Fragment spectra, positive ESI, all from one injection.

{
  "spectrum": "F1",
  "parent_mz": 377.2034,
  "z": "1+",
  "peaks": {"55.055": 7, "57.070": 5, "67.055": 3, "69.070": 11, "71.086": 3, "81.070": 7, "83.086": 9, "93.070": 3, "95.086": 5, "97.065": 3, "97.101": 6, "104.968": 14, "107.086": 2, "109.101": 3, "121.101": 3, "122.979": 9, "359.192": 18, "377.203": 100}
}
Precursor loses H2O to 359.192. Low-mass fragments fit 121.101 C9H13+, 109.101 C8H13+, 107.086 C8H11+, 97.101 C7H13+, 97.065 C6H9O+, 95.086 C7H11+, 93.070 C7H9+, 83.086 C6H11+, 81.070 C6H9+, 71.086 C5H11+, 69.070 C5H9+, 67.055 C5H7+, 57.070 C4H9+, 55.055 C4H7+. Retention time: 308 s.

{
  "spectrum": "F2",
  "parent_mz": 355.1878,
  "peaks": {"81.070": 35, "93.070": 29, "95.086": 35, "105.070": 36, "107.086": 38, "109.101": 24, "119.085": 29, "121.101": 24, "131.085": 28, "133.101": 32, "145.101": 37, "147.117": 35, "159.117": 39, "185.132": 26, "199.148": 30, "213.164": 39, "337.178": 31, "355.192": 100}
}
C20H28NaO4+; most likely C20H28O4 as [M+Na]+. No structure assigned. Retention time: 310 s.
Peak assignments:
355.192: C20H28NaO4+ (precursor)
337.178: C20H26NaO3+ (H2O lost)
213.164: C16H21+
199.148: C15H19+
185.132: C14H17+
159.117: C12H15+
147.117: C11H15+
121.101: C9H13+
119.085: C9H11+
109.101: C8H13+
107.086: C8H11+
105.070: C8H9+
95.086: C7H11+
93.070: C7H9+
81.070: C6H9+

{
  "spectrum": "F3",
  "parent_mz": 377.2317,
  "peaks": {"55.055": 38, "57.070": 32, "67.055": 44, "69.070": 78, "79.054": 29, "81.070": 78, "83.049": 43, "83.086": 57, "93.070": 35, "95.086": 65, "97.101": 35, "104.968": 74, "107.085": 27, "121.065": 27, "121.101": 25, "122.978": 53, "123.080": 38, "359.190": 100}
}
Ion formula probably C22H33O5+. Retention time: 311 s.
Peak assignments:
123.080: C8H11O+
121.101: C9H13+
121.065: C8H9O+
107.085: C8H11+
97.101: C7H13+
95.086: C7H11+
93.070: C7H9+
83.086: C6H11+
83.049: C5H7O+
81.070: C6H9+
79.054: C6H7+
69.070: C5H9+
67.055: C5H7+
57.070: C4H9+
55.055: C4H7+

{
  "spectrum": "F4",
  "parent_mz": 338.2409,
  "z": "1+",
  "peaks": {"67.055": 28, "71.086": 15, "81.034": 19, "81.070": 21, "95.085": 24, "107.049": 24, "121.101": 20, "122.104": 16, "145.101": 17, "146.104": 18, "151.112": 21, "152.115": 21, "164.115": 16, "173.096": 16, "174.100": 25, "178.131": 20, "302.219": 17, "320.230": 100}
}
Composition C20H33O4+; not identified further. The selected precursor is its M+1 isotope peak. Retention time: 313 s.

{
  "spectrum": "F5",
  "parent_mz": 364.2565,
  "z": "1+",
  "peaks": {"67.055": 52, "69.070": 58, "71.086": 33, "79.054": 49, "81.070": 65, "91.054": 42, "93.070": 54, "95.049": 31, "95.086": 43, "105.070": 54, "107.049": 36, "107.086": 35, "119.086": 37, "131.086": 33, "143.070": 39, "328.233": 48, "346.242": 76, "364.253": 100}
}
Composition C22H35O4+; not identified further. The selected precursor is its M+1 isotope peak. Retention time: 313 s.

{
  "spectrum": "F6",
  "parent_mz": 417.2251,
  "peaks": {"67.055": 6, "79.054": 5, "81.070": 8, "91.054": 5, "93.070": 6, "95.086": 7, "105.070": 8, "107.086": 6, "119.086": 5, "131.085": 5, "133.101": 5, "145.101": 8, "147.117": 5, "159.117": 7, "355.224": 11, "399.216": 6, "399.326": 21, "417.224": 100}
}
Low-mass fragments fit 159.117 C12H15+, 147.117 C11H15+, 119.086 C9H11+, 107.086 C8H11+, 105.070 C8H9+, 95.086 C7H11+, 93.070 C7H9+, 91.054 C7H7+, 81.070 C6H9+, 79.054 C6H7+, 67.055 C5H7+. Retention time: 314 s.

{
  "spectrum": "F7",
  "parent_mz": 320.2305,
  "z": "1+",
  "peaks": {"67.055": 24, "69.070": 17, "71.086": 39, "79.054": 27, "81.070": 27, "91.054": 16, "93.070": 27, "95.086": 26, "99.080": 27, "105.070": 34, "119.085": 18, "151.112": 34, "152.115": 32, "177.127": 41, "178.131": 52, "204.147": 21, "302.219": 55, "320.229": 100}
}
Composition C20H31O3+; not identified further. The selected precursor is its M+1 isotope peak. Retention time: 315 s.

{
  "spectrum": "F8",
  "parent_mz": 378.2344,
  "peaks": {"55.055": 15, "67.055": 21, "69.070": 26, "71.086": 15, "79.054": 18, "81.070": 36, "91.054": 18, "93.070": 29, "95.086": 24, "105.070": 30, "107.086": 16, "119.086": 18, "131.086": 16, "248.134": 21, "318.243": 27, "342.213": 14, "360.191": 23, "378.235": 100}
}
Precursor loses 2 H2O to 342.213. Low-mass fragments fit 119.086 C9H11+, 107.086 C8H11+, 105.070 C8H9+, 95.086 C7H11+, 93.070 C7H9+, 91.054 C7H7+, 81.070 C6H9+, 79.054 C6H7+, 71.086 C5H11+, 69.070 C5H9+, 67.055 C5H7+. Retention time: 315 s.

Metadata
Source given for the study: environmental samples
Instrument: Q Exactive
Study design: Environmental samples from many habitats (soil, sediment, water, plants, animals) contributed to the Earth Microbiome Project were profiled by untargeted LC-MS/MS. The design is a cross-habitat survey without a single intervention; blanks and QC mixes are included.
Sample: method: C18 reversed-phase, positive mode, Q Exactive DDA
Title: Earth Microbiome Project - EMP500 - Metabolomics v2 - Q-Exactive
